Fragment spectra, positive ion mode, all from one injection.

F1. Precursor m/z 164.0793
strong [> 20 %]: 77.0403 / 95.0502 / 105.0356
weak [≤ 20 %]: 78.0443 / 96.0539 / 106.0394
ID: The ion is C10H11O2+. What was isolated is the M+1 isotope of that ion. RT = 4.5 min

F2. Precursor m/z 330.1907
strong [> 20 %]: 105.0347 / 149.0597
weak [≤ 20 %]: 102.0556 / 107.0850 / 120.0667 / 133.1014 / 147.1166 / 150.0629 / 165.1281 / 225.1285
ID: Tentatively 2-[2-[2-(2-methoxyethoxy)ethoxy]ethoxy]ethyl benzoate, COCCOCCOCCOCCOC(=O)c1ccccc1 (C16H24O6, [M+NH4]+). RT = 4.8 min.
Assigned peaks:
  105.0347 = C7H5O+
  107.0850 = C8H11+
  133.1014 = C10H13+
  147.1166 = C11H15+
  149.0597 = C9H9O2+
  165.1281 = C11H17O+
Possible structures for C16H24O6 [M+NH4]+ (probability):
  2-[2-[2-(2-methoxyethoxy)ethoxy]ethoxy]ethyl benzoate, COCCOCCOCCOCCOC(=O)c1ccccc1, p=0.60
  not listed, p=0.40

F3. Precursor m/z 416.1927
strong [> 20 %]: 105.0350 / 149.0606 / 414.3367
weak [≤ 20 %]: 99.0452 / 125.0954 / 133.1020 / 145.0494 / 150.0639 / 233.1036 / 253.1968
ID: Likely formula C19H26O9 ([M+NH4]+, ion C19H30NO9+). Class: Benzene and substituted derivatives. RT = 4.5 min.
Assigned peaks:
  99.0452 = C5H7O2+
  105.0350 = C7H5O+
  125.0954 = C8H13O+
  145.0494 = C6H9O4+
  149.0606 = C9H9O2+
Possible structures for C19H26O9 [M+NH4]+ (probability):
  O=C(CCC(=O)OCCOCCOC(=O)c1ccccc1)OCCOCCO (in silico), p=0.21
  not listed, p=0.79

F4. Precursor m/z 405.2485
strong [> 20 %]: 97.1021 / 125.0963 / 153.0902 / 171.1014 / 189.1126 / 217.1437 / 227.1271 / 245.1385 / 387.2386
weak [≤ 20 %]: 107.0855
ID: Tentative composition C20H37O8+. RT = 4.7 min.
Assigned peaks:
  97.1021 = C7H13+
  107.0855 = C8H11+
  125.0963 = C8H13O+
  153.0902 = C9H13O2+
  171.1014 = C9H15O3+
  189.1126 = C9H17O4+
  217.1437 = C11H21O4+
  227.1271 = C12H19O4+
  245.1385 = C12H21O5+
  387.2386 = C20H35O7+ (loss of H2O)

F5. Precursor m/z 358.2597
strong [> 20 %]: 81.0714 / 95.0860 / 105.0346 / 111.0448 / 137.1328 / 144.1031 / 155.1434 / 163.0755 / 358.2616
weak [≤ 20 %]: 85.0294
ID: Likely formula C19H35NO5 ([M+H]+, ion C19H36NO5+). RT = 4.7 min.
Assigned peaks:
  81.0714 = C6H9+
  85.0294 = C4H5O2+
  95.0860 = C7H11+
  105.0346 = C7H5O+
  111.0448 = C6H7O2+
  137.1328 = C10H17+
  144.1031 = C7H14NO2+
  155.1434 = C10H19O+
  163.0755 = C10H11O2+
  358.2616 = precursor

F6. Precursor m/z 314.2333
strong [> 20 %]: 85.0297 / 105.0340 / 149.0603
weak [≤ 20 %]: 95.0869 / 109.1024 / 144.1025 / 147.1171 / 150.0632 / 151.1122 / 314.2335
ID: Tentative composition C17H32NO4+. This scan alone may not settle the call. RT = 4.7 min.
Assigned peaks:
  85.0297 = C4H5O2+
  95.0869 = C7H11+
  105.0340 = C7H5O+
  109.1024 = C8H13+
  144.1025 = C7H14NO2+
  147.1171 = C11H15+
  149.0603 = C9H9O2+
  151.1122 = C10H15O+
  314.2335 = precursor

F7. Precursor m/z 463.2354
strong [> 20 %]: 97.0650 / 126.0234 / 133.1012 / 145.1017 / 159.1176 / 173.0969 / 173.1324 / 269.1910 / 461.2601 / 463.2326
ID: Likely formula C25H34O8 ([M+H]+, ion C25H35O8+). This scan alone may not settle the call. RT = 4.5 min.
Assigned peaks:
  97.0650 = C6H9O+
  133.1012 = C10H13+
  145.1017 = C11H13+
  159.1176 = C12H15+
  173.0969 = C12H13O+
  173.1324 = C13H17+
  269.1910 = C19H25O+
  463.2326 = precursor
Possible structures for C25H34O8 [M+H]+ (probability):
  6-dehydrotestosterone 17-glucosiduronic acid, CC12CCC(=O)C=C1C=CC1C2CCC2(C)C(OC3OC(C(=O)O)C(O)C(O)C3O)CCC12, p=0.34
  CC(=O)OC1CCC2C3CCC4=CC(=O)CCC4(C)C3C(OC(=O)CCOC(=O)O)CC12C, p=0.04
  CC12CCC3C(CC=C4C=C(OC5OC(C(=O)O)C(O)C(O)C5O)CCC43C)C1CCC2=O, p=0.03
  not listed, p=0.59

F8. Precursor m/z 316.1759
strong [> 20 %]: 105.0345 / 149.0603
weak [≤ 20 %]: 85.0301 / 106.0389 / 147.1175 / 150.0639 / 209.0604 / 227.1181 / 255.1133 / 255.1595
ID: [M+NH4]+ of C15H22O6, probably 2-[2-[2-(2-hydroxyethoxy)ethoxy]ethoxy]ethyl benzoate, O=C(OCCOCCOCCOCCO)c1ccccc1. Class: Benzene and substituted derivatives. RT = 4.6 min.
Assigned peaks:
  85.0301 = C4H5O2+
  105.0345 = C7H5O+ benzoyl
  147.1175 = C11H15+
  149.0603 = C9H9O2+ (piece *CCOC(=O)c1ccccc1)
Possible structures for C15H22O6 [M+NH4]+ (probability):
  2-[2-[2-(2-hydroxyethoxy)ethoxy]ethoxy]ethyl benzoate, O=C(OCCOCCOCCOCCO)c1ccccc1, p=0.74
  not listed, p=0.26

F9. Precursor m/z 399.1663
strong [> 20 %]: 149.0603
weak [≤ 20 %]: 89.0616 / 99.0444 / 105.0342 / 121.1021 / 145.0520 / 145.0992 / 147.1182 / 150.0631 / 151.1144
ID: Likely formula C19H26O9 ([M+H]+, ion C19H27O9+). Class: Benzene and substituted derivatives. RT = 4.5 min.
Assigned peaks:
  89.0616 = C4H9O2+
  99.0444 = C5H7O2+
  105.0342 = C7H5O+
  121.1021 = C9H13+
  145.0520 = C6H9O4+
  147.1182 = C11H15+
  149.0603 = C9H9O2+
Possible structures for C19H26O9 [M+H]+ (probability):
  O=C(O)CCC(=O)OCCOCCOCCOCCOC(=O)c1ccccc1 (in silico), p=0.20
  not listed, p=0.80

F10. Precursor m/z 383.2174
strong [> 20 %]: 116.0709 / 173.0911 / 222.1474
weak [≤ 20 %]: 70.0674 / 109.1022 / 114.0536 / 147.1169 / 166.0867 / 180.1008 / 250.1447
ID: Likely formula C19H30N2O6 ([M+H]+, ion C19H31N2O6+). Class: Carboxylic acids and derivatives. RT = 4.8 min.
Assigned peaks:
  109.1022 = C8H13+
  114.0536 = C5H8NO2+
  116.0709 = C5H10NO2+
  147.1169 = C11H15+
  166.0867 = C9H12NO2+
  173.0911 = C7H13N2O3+
  180.1008 = C10H14NO2+
  250.1447 = C14H20NO3+

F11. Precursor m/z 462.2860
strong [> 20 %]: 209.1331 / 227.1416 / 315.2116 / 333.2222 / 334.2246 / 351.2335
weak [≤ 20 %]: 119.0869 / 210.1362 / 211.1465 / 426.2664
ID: Likely formula C26H39NO6 ([M+H]+, ion C26H40NO6+). Class: Steroids and steroid derivatives. RT = 4.6 min.
Assigned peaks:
  119.0869 = C9H11+
  209.1331 = C16H17+
  211.1465 = C16H19+
  227.1416 = C16H19O+
  315.2116 = C24H27+
  333.2222 = C24H29O+
  351.2335 = C24H31O2+
  426.2664 = C26H36NO4+ (loss of 2 H2O)
Possible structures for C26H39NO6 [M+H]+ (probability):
  CC(CCC(=O)NCC(=O)O)C1CCC2C3C(O)CC4CC(=O)C=CC4(C)C3CC(O)C12C (in silico), p=0.10
  not listed, p=0.90

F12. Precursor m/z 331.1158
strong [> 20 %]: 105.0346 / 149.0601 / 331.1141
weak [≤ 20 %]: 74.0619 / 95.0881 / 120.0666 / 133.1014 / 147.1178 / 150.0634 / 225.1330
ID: Likely formula C16H20O6 ([M+Na]+, ion C16H20NaO6+). RT = 4.8 min.
Assigned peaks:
  105.0346 = C7H5O+
  147.1178 = C11H15+
  149.0601 = C9H9O2+
  331.1141 = precursor
Possible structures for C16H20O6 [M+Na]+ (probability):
  2-[2-(2-prop-2-enoyloxyethoxy)ethoxy]ethyl benzoate, C=CC(=O)OCCOCCOCCOC(=O)c1ccccc1, p=0.09
  CCOC(=O)CC1(C2(c3ccccc3)OCCO2)OCCO1, p=0.08
  not listed, p=0.83

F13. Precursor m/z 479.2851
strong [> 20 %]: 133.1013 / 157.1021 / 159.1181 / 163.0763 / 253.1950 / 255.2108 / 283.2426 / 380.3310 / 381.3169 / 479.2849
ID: Tentative formulas, best first: C27H43O5S+, score 0.23. RT = 4.5 min

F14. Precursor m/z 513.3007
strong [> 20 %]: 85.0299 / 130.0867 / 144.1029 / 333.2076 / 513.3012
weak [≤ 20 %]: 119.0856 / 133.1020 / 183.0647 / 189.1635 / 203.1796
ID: Tentative composition C26H45N2O6S+. RT = 4.7 min.
Assigned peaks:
  85.0299 = C4H5O2+
  119.0856 = C9H11+
  130.0867 = C6H12NO2+
  133.1020 = C10H13+
  144.1029 = C7H14NO2+
  183.0647 = C9H11O4+
  189.1635 = C14H21+
  203.1796 = C15H23+
  513.3012 = precursor
Possible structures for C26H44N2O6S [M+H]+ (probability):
  CCCCCCCC=CC=CC=CC(CC(=O)OC(CC(=O)[O-])C[N+](C)(C)C)SCC(N)C(=O)O (in silico), p=0.15
  not listed, p=0.85

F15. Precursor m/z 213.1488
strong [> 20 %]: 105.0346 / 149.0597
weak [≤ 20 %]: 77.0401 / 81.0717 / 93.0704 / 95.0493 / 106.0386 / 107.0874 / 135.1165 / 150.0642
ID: The ion is C12H21O3+. This scan alone may not settle the call. RT = 4.7 min.
Assigned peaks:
  77.0401 = C6H5+
  81.0717 = C6H9+
  95.0493 = C6H7O+
  105.0346 = C7H5O+

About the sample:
Sample origin: Homo sapiens
MS platform: maXis
Preparation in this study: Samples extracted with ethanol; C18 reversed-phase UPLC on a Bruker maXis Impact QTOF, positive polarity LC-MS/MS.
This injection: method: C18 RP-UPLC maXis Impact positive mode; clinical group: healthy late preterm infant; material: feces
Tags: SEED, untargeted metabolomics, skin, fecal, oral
